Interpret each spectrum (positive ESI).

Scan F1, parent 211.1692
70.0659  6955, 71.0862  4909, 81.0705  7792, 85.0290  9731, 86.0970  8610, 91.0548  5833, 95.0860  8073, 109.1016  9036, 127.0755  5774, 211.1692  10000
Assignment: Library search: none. Formula: undetermined. Fragments with one fitting formula: 127.0755 C7H11O2+, 109.1016 C8H13+, 95.0860 C7H11+, 85.0290 C4H5O2+, 81.0705 C6H9+. It comes off at 719 s.

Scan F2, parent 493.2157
141.0159  4646 C4H6NaO4+, 263.1253  3633 C13H20NaO4+, 277.1045  4324, 310.1261  2485 C13H21NNaO6+, 321.0762  2299, 324.1054  5342 C13H19NNaO7+, 399.2150  2427, 446.2151  6118, 475.2577  2595, 493.2149  10000 C22H34N2NaO9+ (precursor)
Assignment: Likely formula C22H34N2O9 ([M+Na]+, ion C22H34N2NaO9+). It comes off at 720 s.

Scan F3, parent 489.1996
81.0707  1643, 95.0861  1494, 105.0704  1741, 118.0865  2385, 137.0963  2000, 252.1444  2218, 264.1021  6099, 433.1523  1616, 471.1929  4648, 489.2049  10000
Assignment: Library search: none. Formula: undetermined. Fragments with one fitting formula: 137.0963 C9H13O+, 118.0865 C5H12NO2+, 105.0704 C8H9+, 95.0861 C7H11+. It comes off at 722 s.

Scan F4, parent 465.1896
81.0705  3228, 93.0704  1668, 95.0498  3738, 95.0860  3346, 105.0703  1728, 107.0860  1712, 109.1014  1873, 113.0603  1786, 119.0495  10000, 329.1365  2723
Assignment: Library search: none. Candidate ion formulas, none certain: C27H29O7+, score 0.15. Fragments with one fitting formula: 113.0603 C6H9O2+, 109.1014 C8H13+, 107.0860 C8H11+, 105.0703 C8H9+, 95.0860 C7H11+, 95.0498 C6H7O+, 93.0704 C7H9+, 81.0705 C6H9+. It comes off at 722 s.

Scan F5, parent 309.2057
81.0704  3594 C6H9+, 83.0861  4800 C6H11+, 85.0290  10000 C4H5O2+, 95.0861  4258 C7H11+, 115.0392  8550 C5H7O3+, 176.1153  3315, 194.1260  4246, 221.1169  4292 C13H17O3+ (loss of C5H12O), 222.1205  9888, 292.2295  3306
Assignment: The ion is C18H29O4+. This scan alone may not settle the call. It comes off at 724 s.

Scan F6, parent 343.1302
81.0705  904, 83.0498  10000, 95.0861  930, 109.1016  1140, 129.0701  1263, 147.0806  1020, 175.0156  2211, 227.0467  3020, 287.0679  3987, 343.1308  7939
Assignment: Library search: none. Candidate ion formulas, none certain: C16H24O6P+, score 0.57; C21H20NaO3+, score 0.15. Top candidate: [M+H]+ of C16H23O6P. If C16H24O6P+: peaks explained: 287.0679 C12H16O6P+, 227.0467 C10H12O4P+, 175.0156 C6H8O4P+, 147.0806 C10H11O+, 129.0701 C10H9+, 109.1016 C8H13+, 95.0861 C7H11+, 83.0498 C5H7O+, 81.0705 C6H9+. Neutral losses: C4H8 to 287.0679. It comes off at 724 s.

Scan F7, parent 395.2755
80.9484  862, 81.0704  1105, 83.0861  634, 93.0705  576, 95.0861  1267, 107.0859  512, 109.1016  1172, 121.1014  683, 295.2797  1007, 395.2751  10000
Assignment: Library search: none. Formula: undetermined. Fragments with one fitting formula: 121.1014 C9H13+, 109.1016 C8H13+, 107.0859 C8H11+, 95.0861 C7H11+, 93.0705 C7H9+, 83.0861 C6H11+, 81.0704 C6H9+. It comes off at 724 s.

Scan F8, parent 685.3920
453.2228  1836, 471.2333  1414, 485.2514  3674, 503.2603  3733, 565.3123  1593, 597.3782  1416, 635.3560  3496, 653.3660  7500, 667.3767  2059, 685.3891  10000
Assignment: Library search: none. Formula: undetermined. Neutral losses: CH4O to 653.3660. It comes off at 726 s.

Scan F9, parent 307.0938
81.0705  2728 C6H9+, 93.0704  1393 C7H9+, 95.0860  3196 C7H11+, 105.0339  6892 C7H5O+, 109.1015  2570, 121.1014  1431 C9H13+, 123.1170  1433, 163.0754  10000 C10H11O2+, 249.1824  1962, 307.0945  9654 C17H16NaO4+ (precursor)
Assignment: Likely formula C17H16O4 ([M+Na]+, ion C17H16NaO4+). It comes off at 728 s.
Chance of each structure for C17H16O4 [M+Na]+: 0.47 CC(COC(=O)c1ccccc1)OC(=O)c1ccccc1; 0.14 3-benzoyloxypropyl benzoate, O=C(OCCCOC(=O)c1ccccc1)c1ccccc1; 0.39 not listed

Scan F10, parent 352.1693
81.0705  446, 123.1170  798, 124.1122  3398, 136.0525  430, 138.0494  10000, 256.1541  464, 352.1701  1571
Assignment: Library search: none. Formula: undetermined. Fragments with one fitting formula: 124.1122 C8H14N+, 123.1170 C9H15+. It comes off at 729 s.

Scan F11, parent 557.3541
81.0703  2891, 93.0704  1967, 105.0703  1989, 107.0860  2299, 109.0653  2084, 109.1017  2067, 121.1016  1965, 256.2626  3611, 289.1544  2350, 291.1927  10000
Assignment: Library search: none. Candidate ion formulas, none certain: C27H49N4O8+, score 0.22. Fragments with one fitting formula: 121.1016 C9H13+, 109.1017 C8H13+, 109.0653 C7H9O+, 107.0860 C8H11+, 105.0703 C8H9+, 93.0704 C7H9+, 81.0703 C6H9+. It comes off at 729 s.

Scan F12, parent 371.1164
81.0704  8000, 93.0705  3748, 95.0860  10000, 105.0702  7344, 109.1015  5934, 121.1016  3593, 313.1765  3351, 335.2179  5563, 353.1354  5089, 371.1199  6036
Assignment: Ion formula probably C22H21NaO2P+. Another ion of the same compound would help confirm this. It comes off at 729 s.

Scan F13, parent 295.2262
81.0705  6855 C6H9+, 83.0861  4058 C6H11+, 93.0704  3931 C7H9+, 95.0860  9546 C7H11+, 107.0859  3987 C8H11+, 109.1015  8213 C8H13+, 121.1015  4216 C9H13+, 149.1326  3262 C11H17+, 195.1381  8979 C12H19O2+, 279.2319  10000
Assignment: The ion is C18H31O3+. It comes off at 730 s.

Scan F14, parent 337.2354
81.0706  8501 C6H9+, 83.0862  7471 C6H11+, 93.0704  5757 C7H9+, 95.0861  10000 C7H11+, 97.1018  6465 C7H13+, 107.0860  6616 C8H11+, 109.1016  7656 C8H13+, 119.0495  6099 C8H7O+, 121.1015  6543 C9H13+, 123.1170  4292 C9H15+
Assignment: Ion formula probably C18H34NaO4+. Another ion of the same compound would help confirm this. It comes off at 733 s.

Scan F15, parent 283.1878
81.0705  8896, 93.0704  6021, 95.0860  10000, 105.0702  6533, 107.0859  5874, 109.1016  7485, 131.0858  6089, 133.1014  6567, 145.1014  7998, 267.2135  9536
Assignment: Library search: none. Formula: undetermined. Fragments with one fitting formula: 81.0705 C6H9+. It comes off at 734 s.

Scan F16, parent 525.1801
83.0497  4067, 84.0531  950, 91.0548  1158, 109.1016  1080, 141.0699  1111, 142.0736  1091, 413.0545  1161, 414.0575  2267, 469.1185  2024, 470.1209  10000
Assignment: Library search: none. Formula: undetermined. Neutral losses: C4H8 to 469.1185. Fragments with one fitting formula: 141.0699 C11H9+, 109.1016 C8H13+, 91.0548 C7H7+, 83.0497 C5H7O+. It comes off at 735 s.

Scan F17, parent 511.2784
71.0862  2515 C5H11+, 85.1018  2568 C6H13+, 89.0603  10000 C4H9O2+, 95.0860  2622 C7H11+, 104.1075  3296 C5H14NO+, 109.1015  3152 C8H13+, 133.0862  3630 C6H13O3+, 183.0769  2302 C8H11N2O3+, 475.2600  6611, 493.2682  6387 C24H37N4O7+ (loss of H2O)
Assignment: Ion formula probably C24H39N4O8+. This scan alone may not settle the call. It comes off at 735 s.

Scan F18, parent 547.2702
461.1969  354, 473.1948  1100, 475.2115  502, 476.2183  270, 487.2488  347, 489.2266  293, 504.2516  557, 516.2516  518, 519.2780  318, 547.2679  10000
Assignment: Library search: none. Formula: undetermined. It comes off at 736 s.

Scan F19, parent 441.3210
71.0863  1683 C5H11+, 81.0704  1768 C6H9+, 85.1018  1263 C6H13+, 89.0602  10000, 95.0860  1864 C7H11+, 109.1016  1085 C8H13+, 133.0861  5576, 177.1128  1141, 209.1171  1383 C12H17O3+, 441.3156  982
Assignment: Likely formula C25H44O6 ([M+H]+, ion C25H45O6+). It comes off at 736 s.
Chance of each structure for C25H44O6 [M+H]+: 0.47 CCCCCCCCCc1ccc(OCCOCCOCCOCCOCCO)cc1; 0.04 CCCCCCCCCc1ccccc1OCCOCCOCCOCCOCCO; 0.49 not listed

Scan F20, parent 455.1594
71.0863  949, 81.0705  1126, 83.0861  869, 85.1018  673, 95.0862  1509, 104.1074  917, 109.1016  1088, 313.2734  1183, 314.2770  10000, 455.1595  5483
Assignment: Ion formula probably C19H27N4O7S+. This spectrum alone may not be enough to confirm it. Some main peaks are unassigned, so the spectrum may be mixed. It comes off at 738 s.

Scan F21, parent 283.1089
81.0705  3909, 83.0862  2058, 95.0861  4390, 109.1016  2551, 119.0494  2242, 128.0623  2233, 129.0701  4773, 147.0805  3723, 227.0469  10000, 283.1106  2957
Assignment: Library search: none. Candidate ion formulas, none certain: C14H20O4P+, score 0.42. Neutral losses: C4H8 to 227.0469. Fragments with one fitting formula: 129.0701 C10H9+, 109.1016 C8H13+, 95.0861 C7H11+, 83.0862 C6H11+, 81.0705 C6H9+. It comes off at 739 s.

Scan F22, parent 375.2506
81.0706  4312 C6H9+, 93.0705  2527 C7H9+, 95.0861  4480 C7H11+, 107.0858  2761 C8H11+, 109.1016  5293 C8H13+, 121.1014  2593 C9H13+, 289.2500  8569 C18H34NaO+ (loss of C3H2O3), 317.2093  4187 C18H30NaO3+ (loss of C3H6O), 319.2246  2827 C18H32NaO3+ (loss of C3H4O), 359.2561  10000
Assignment: Ion formula probably C21H36NaO4+. It comes off at 739 s.

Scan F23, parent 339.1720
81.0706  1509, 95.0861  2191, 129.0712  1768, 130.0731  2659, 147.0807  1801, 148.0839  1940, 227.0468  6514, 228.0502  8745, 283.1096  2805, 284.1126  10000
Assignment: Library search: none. Formula: undetermined. Neutral losses: C4H8 to 283.1096. Fragments with one fitting formula: 95.0861 C7H11+. It comes off at 741 s.

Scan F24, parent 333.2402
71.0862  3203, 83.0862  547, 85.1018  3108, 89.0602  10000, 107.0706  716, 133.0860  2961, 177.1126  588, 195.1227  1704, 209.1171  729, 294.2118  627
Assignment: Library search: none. Formula: undetermined. Fragments with one fitting formula: 133.0860 C6H13O3+, 107.0706 C4H11O3+, 89.0602 C4H9O2+, 85.1018 C6H13+, 83.0862 C6H11+. Possible markers: 133.0860 (polyethylene glycol unit), 89.0602 (polyethylene glycol unit). It comes off at 742 s.

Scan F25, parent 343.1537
76.0400  10000, 81.0705  1624 C6H9+, 83.0861  1488 C6H11+, 95.0861  1870 C7H11+, 97.1017  1786 C7H13+, 105.0339  4146 C7H5O+, 106.0372  2151, 163.0753  2742 C10H11O2+, 164.0788  2659, 326.2690  2482
Assignment: Ion formula probably C20H23O5+. It comes off at 743 s.

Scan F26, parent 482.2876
71.0863  942 C5H11+, 81.0705  1493 C6H9+, 85.1017  699 C6H13+, 86.0969  697 C5H12N+, 95.0861  2223 C7H11+, 97.1018  728 C7H13+, 104.1074  2399 C5H14NO+, 109.1016  872 C8H13+, 184.0733  1354 C5H15NO4P+, 341.2687  10000 C20H37O4+
Assignment: The ion is C22H45NO8P+. This scan alone may not settle the call. It comes off at 743 s.

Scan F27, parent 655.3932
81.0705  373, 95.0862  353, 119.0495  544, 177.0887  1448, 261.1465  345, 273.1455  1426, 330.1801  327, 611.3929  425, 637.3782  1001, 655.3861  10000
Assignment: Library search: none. Formula: undetermined. Fragments with one fitting formula: 95.0862 C7H11+, 81.0705 C6H9+. It comes off at 744 s.

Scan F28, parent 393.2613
79.0549  2781 C6H7+, 81.0705  10000 C6H9+, 83.0861  4194 C6H11+, 95.0859  5825 C7H11+, 97.1016  2468 C7H13+, 109.1015  3518 C8H13+, 121.1015  2430 C9H13+, 123.1168  2043 C9H15+, 131.0857  2008 C10H11+, 225.1122  6479 C12H17O4+
Assignment: Ion formula probably C21H38NaO5+. This spectrum alone may not be enough to confirm it. It comes off at 745 s.

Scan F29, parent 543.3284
81.0704  7897 C6H9+, 95.0861  8295 C7H11+, 105.0704  5403 C8H9+, 107.0858  6646 C8H11+, 109.1017  6081 C8H13+, 119.0494  10000 C8H7O+, 119.0859  5750 C9H11+, 121.1015  5446 C9H13+, 153.0545  6255 C8H9O3+, 388.1383  5391
Assignment: Ion formula probably C30H48NaO7+. Another ion of the same compound would help confirm this. It comes off at 745 s.

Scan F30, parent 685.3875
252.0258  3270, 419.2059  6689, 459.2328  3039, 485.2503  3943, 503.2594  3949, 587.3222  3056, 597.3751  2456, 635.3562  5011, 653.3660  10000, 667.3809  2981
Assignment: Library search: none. Formula: undetermined. It comes off at 748 s.

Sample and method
Study organism: Streptomyces
MS platform: Q Exactive
Extract: methanol
Title: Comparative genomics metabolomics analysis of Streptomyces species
